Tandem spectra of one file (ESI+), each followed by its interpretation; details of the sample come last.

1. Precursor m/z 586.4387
250.063 15 [C12H13NO3P+]; 306.126 10; 362.188 25 [C20H29NO3P+]; 418.249 33 [C24H37NO3P+ (C12H24 lost)]; 419.255 12; 474.313 32 [C28H45NO3P+ (C8H16 lost)]; 475.320 8 [C28H46NO3P+•]; 530.376 59 [C32H53NO3P+ (C4H8 lost)]; 531.379 18; 586.438 100 [C36H61NO3P+ precursor]
-> Ion C36H61NO3P+, likely [M+H]+ of C36H60NO3P; structure open. Class: Benzene and substituted derivatives. Retention time: 8.6 min.
Chance of each structure for C36H60NO3P [M+H]+: 0.11 CCCCN(CCCC)P(=O)(Oc1ccc(C(C)(C)C)cc1C(C)(C)C)Oc1ccc(C(C)(C)C)cc1C(C)(C)C (in silico); 0.03 CC(C)(C)c1cc(C(C)(C)C)c(OP(N)(=O)Oc2c(C(C)(C)C)cc(C(C)(C)C)cc2C(C)(C)C)c(C(C)(C)C)c1 (in silico); 0.86 not listed

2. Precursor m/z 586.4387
250.062 13 [C12H13NO3P+]; 306.125 12; 362.188 24 [C20H29NO3P+]; 418.251 28 [C24H37NO3P+ (C12H24 lost)]; 419.256 7; 474.313 37 [C28H45NO3P+ (C8H16 lost)]; 475.316 9; 530.376 53 [C32H53NO3P+ (C4H8 lost)]; 531.378 18; 586.439 100 [C36H61NO3P+ precursor]
-> Ion C36H61NO3P+, likely [M+H]+ of C36H60NO3P; structure open. Class: Benzene and substituted derivatives. Retention time: 8.6 min.
Chance of each structure for C36H60NO3P [M+H]+: 0.11 CCCCN(CCCC)P(=O)(Oc1ccc(C(C)(C)C)cc1C(C)(C)C)Oc1ccc(C(C)(C)C)cc1C(C)(C)C (in silico); 0.03 CC(C)(C)c1cc(C(C)(C)C)c(OP(N)(=O)Oc2c(C(C)(C)C)cc(C(C)(C)C)cc2C(C)(C)C)c(C(C)(C)C)c1 (in silico); 0.86 not listed

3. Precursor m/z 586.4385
250.061 14; 306.121 14; 362.187 25 [C20H29NO3P+]; 418.249 37 [C24H37NO3P+ (C12H24 lost)]; 419.256 7 [C24H38NO3P+•]; 474.313 37 [C28H45NO3P+ (C8H16 lost)]; 475.323 7 [C28H46NO3P+•]; 530.376 63 [C32H53NO3P+ (C4H8 lost)]; 531.379 22; 586.437 100 [C36H61NO3P+ precursor]
-> Ion C36H61NO3P+, likely [M+H]+ of C36H60NO3P; structure open. Class: Benzene and substituted derivatives. Retention time: 8.7 min.
Chance of each structure for C36H60NO3P [M+H]+: 0.11 CCCCN(CCCC)P(=O)(Oc1ccc(C(C)(C)C)cc1C(C)(C)C)Oc1ccc(C(C)(C)C)cc1C(C)(C)C (in silico); 0.03 CC(C)(C)c1cc(C(C)(C)C)c(OP(N)(=O)Oc2c(C(C)(C)C)cc(C(C)(C)C)cc2C(C)(C)C)c(C(C)(C)C)c1 (in silico); 0.86 not listed

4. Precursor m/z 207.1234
84.044 10 [C4H6NO+ (C6H9N3 lost)]; 123.081 15 [C8H11O+ (C2H4N4 lost)]; 124.087 25 [C6H10N3+ (C4H5NO lost)]; 125.071 14 [C6H9N2O+ (C4H6N2 lost)]; 148.084 52; 150.068 39; 165.113 100 [C8H13N4+ (C2H2O lost)]; 166.115 26; 207.121 47
-> Tentative composition C10H15N4O+. A better scan would help confirm this. Retention time: 8.7 min.

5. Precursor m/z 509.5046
85.103 11; 226.213 23; 243.243 13 [C14H31N2O+]; 253.262 15; 254.246 100 [C16H32NO+]; 271.276 44 [C16H35N2O+]; 281.296 29 [C18H37N2+]; 282.279 87 [C18H36NO+]; 299.305 41 [C18H39N2O+]; 509.505 79 [C32H65N2O2+ precursor]
-> Likely N-[2-(tetradecanoylamino)ethyl]hexadecanamide, CCCCCCCCCCCCCCCC(=O)NCCNC(=O)CCCCCCCCCCCCC or a close isomer (C32H64N2O2, [M+H]+). Class: Fatty Acyls. Retention time: 8.7 min.
Chance of each structure for C32H64N2O2 [M+H]+: 0.75 N-[2-(tetradecanoylamino)ethyl]hexadecanamide, CCCCCCCCCCCCCCCC(=O)NCCNC(=O)CCCCCCCCCCCCC; 0.25 not listed

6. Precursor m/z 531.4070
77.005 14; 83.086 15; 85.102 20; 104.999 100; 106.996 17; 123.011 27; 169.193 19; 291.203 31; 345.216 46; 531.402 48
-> Ion formula C30H59O5S+; adduct and structure open. Retention time: 8.7 min.

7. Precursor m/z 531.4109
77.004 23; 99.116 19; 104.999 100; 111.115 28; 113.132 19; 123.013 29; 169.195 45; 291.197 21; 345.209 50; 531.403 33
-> Tentative composition C30H59O5S+. A better scan would help confirm this. Retention time: 8.7 min.

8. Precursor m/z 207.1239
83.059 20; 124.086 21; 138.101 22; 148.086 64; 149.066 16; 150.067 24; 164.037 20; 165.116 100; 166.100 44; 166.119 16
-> Formula: undetermined. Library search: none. Retention time: 8.7 min.

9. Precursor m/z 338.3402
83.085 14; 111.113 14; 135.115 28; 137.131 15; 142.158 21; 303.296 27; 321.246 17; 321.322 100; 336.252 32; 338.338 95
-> Formula: undetermined. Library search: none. Retention time: 8.7 min.

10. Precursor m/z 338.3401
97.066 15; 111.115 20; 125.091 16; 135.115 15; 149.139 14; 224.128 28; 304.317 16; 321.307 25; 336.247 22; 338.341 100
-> Tentative composition C22H44NO+. A better scan would help confirm this. Some main peaks are unassigned, so the spectrum may be mixed. Retention time: 8.7 min.

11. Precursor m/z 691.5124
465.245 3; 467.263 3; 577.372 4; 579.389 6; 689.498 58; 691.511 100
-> Candidate ion formulas, none certain: C41H71O8+ (score 0.43, explains 82%). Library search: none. Retention time: 8.7 min.

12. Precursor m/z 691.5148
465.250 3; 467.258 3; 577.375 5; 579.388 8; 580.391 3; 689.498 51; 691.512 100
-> Candidate ion formulas, none certain: C41H71O8+ (score 0.63, explains 65%). Top candidate: [M+H]+ of C41H70O8. Assuming C41H71O8+: fragments: 579.388 C33H55O8+, 577.375 C33H53O8+, 465.250 C25H37O8+. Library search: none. Retention time: 8.8 min.

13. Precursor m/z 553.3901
132.057 3; 170.124 3; 190.904 3; 263.189 6; 313.180 41 [C15H30NaO3S+]; 314.182 11; 550.496 3; 550.627 14; 551.640 5; 553.388 100 [C30H58NaO5S+ precursor]
-> Tentative composition C30H58NaO5S+. A better scan would help confirm this. Retention time: 8.8 min.
Chance of each structure for C30H58O5S [M+Na]+: 0.24 Didodecyl 3,3'-sulphinylbispropionate, CCCCCCCCCCCCOC(=O)CC[S+]([O-])CCC(=O)OCCCCCCCCCCCC; 0.76 not listed

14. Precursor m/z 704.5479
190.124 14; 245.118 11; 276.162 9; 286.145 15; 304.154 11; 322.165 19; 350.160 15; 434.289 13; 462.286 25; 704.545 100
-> Formula: undetermined. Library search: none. Retention time: 8.9 min.

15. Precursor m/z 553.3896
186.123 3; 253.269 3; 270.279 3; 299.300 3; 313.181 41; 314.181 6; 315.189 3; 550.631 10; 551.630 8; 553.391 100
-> Tentatively CCCCCCCCCCCCOC(=O)CCSCCC(=O)OCCCCCCC(O)CCCCC or a related isomer (C30H58O5S, [M+Na]+). Another ion of the same compound would help confirm this. Retention time: 8.9 min.

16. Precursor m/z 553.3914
173.077 4 [C6H14NaO4+]; 190.901 7; 298.330 4; 313.179 55 [C15H30NaO3S+]; 314.179 9; 315.176 7; 550.626 20; 551.270 5; 551.636 7; 553.391 100 [C30H58NaO5S+ precursor]
-> Tentatively CCCCCCCCCCCCOC(=O)CCSCCC(=O)OCCCCCCC(O)CCCCC or a related isomer (C30H58O5S, [M+Na]+). Another ion of the same compound would help confirm this. Retention time: 8.9 min.

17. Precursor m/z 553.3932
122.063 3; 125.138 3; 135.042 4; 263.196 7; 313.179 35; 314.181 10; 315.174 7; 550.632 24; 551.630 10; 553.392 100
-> Tentative composition C30H58NaO5S+. Another ion of the same compound would help confirm this. Retention time: 8.9 min.

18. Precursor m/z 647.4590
147.114 11; 235.052 11 [C12H12O3P+]; 291.113 9 [C16H20O3P+]; 292.119 3; 347.178 20; 423.208 4 [C26H32O3P+]; 441.292 3; 442.297 3; 644.483 2; 647.458 100 [C42H64O3P+ precursor]
-> [M+H]+ of C42H63O3P; best candidate, uncertain: Irgafos 168, CC(C)(C)c1ccc(OP(Oc2ccc(C(C)(C)C)cc2C(C)(C)C)Oc2ccc(C(C)(C)C)cc2C(C)(C)C)c(C(C)(C)C)c1. Class: Benzene and substituted derivatives. Retention time: 9.0 min.
Chance of each structure for C42H63O3P [M+H]+: 0.65 Irgafos 168, CC(C)(C)c1ccc(OP(Oc2ccc(C(C)(C)C)cc2C(C)(C)C)Oc2ccc(C(C)(C)C)cc2C(C)(C)C)c(C(C)(C)C)c1; 0.03 tris[2-tert-butyl-4-(2-methylpropyl)phenyl] phosphite, CC(C)Cc1ccc(OP(Oc2ccc(CC(C)C)cc2C(C)(C)C)Oc2ccc(CC(C)C)cc2C(C)(C)C)c(C(C)(C)C)c1; 0.32 not listed

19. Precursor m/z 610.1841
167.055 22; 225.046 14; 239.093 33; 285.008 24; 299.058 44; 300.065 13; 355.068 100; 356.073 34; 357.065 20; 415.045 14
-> Likely siloxane background ion. Retention time: 9.2 min.

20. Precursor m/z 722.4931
327.079 20; 439.202 29 [C26H32O4P+]; 495.266 56 [C30H40O4P+]; 496.272 14; 551.327 12 [C34H48O4P+ (C10H21NO lost)]; 607.391 24 [C38H56O4P+ (C6H13NO lost)]; 663.456 98 [C42H64O4P+ (C2H5NO lost)]; 664.458 43; 685.437 100; 686.442 16
-> Tentative composition C44H69NO5P+. Retention time: 9.3 min.

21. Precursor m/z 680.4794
251.046 10 [C12H12O4P+]; 327.080 28; 383.140 15 [C22H24O4P+]; 439.204 37 [C26H32O4P+]; 495.266 75 [C30H40O4P+ (C12H27N lost)]; 496.269 23; 551.321 14; 607.395 15; 663.453 100 [C42H64O4P+ (NH3 lost)]; 664.460 30 [C42H65O4P+•]
-> [M+NH4]+ of C42H63O4P; best candidate, uncertain: Tris(2,4-di-tert-butylphenyl)phosphate, CC(C)(C)c1ccc(OP(=O)(Oc2ccc(C(C)(C)C)cc2C(C)(C)C)Oc2ccc(C(C)(C)C)cc2C(C)(C)C)c(C(C)(C)C)c1. Class: Organic phosphoric acids and derivatives. Retention time: 9.3 min.
Chance of each structure for C42H63O4P [M+NH4]+: 0.51 Tris(2,4-di-tert-butylphenyl)phosphate, CC(C)(C)c1ccc(OP(=O)(Oc2ccc(C(C)(C)C)cc2C(C)(C)C)Oc2ccc(C(C)(C)C)cc2C(C)(C)C)c(C(C)(C)C)c1; 0.49 not listed

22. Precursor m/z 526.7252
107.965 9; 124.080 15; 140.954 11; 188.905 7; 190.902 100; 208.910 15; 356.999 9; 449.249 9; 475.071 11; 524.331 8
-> Likely inorganic or metal-containing ion. Retention time: 10.0 min.

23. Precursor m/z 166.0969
80.948 5; 83.059 7; 122.057 8; 123.080 5; 124.086 100 [C6H10N3+ (C2H2O lost)]; 125.092 9; 137.072 7 [C7H9N2O+ (CH3N lost)]; 149.073 22; 166.100 44
-> Ion C8H12N3O+, likely [M+H]+ of C8H11N3O; structure open. A better scan would help confirm this. Retention time: 10.0 min.
Chance of each structure for C8H11N3O [M+H]+: 0.07 N-(2,5-dimethylpyrimidin-4-yl)acetamide, CC(=O)Nc1nc(C)ncc1C (in silico); 0.03 CC(=O)Nc1cnc(C)nc1C (in silico); 0.03 CC(=O)Nc1nc(C)cnc1C (in silico); 0.87 not listed

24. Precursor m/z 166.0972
83.059 6; 83.953 5; 122.071 5 [C6H8N3+ (C2H4O lost)]; 123.018 6; 124.087 100 [C6H10N3+ (C2H2O lost)]; 125.085 13; 148.088 7 [C8H10N3+ (H2O lost)]; 149.071 5 [C8H9N2O+ (NH3 lost)]; 166.095 49
-> Ion C8H12N3O+, likely [M+H]+ of C8H11N3O; structure open. Retention time: 10.0 min.
Chance of each structure for C8H11N3O [M+H]+: 0.09 N-(2,5-dimethylpyrimidin-4-yl)acetamide, CC(=O)Nc1nc(C)ncc1C (in silico); 0.04 CC(=O)Nc1cnc(C)nc1C (in silico); 0.04 CC(=O)Nc1nc(C)cnc1C (in silico); 0.83 not listed

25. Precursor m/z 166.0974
80.049 8 [C5H6N+ (C3H6N2O lost)]; 82.058 13; 83.061 10 [C4H7N2+ (C4H5NO lost)]; 106.066 7 [C7H8N+ (CH4N2O lost)]; 124.086 100 [C6H10N3+ (C2H2O lost)]; 125.080 14; 149.072 21; 149.091 17; 166.096 46 [C8H12N3O+ precursor]
-> Ion C8H12N3O+, likely [M+H]+ of C8H11N3O; structure open. A better scan would help confirm this. Retention time: 10.1 min.
Chance of each structure for C8H11N3O [M+H]+: 0.08 N-(2,5-dimethylpyrimidin-4-yl)acetamide, CC(=O)Nc1nc(C)ncc1C (in silico); 0.04 CC(=O)Nc1cnc(C)nc1C (in silico); 0.03 CC(=O)Nc1nc(C)cnc1C (in silico); 0.85 not listed

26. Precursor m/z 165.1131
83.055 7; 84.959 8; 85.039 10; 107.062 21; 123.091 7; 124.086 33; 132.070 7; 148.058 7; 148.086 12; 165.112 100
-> Mass differences fit NH3 to 148.086. Formula: undetermined. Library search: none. Retention time: 10.1 min.

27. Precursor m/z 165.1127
107.062 24; 120.083 7; 124.087 65 [C6H10N3+ (C2H3N lost)]; 125.079 16; 125.111 12; 126.129 3; 147.093 5; 148.087 37 [C8H10N3+ (NH3 lost)]; 165.114 100 [C8H13N4+ precursor]
-> Ion formula C8H13N4+; adduct and structure open. A better scan would help confirm this. Retention time: 10.1 min.

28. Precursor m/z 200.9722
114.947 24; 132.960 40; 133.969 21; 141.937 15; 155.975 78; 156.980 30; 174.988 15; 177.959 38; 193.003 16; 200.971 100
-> Tentative composition C9H3ClNaO2+. A better scan would help confirm this. Retention time: 10.1 min.

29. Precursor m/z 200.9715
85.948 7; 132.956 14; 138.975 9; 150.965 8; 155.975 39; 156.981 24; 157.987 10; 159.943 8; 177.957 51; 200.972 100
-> Tentative composition C9H3ClNaO2+. Retention time: 10.1 min.

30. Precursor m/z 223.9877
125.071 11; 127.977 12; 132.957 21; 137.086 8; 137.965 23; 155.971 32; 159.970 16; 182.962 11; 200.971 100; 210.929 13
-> Likely inorganic or metal-containing ion. A better scan would help confirm this. Retention time: 10.1 min.

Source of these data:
Instrument: maXis
Run type: blank
Method: RP C18 LC-MS/MS positive, maXis qTOF
Data set: AMG 500 antibiotics 09222016
MassIVE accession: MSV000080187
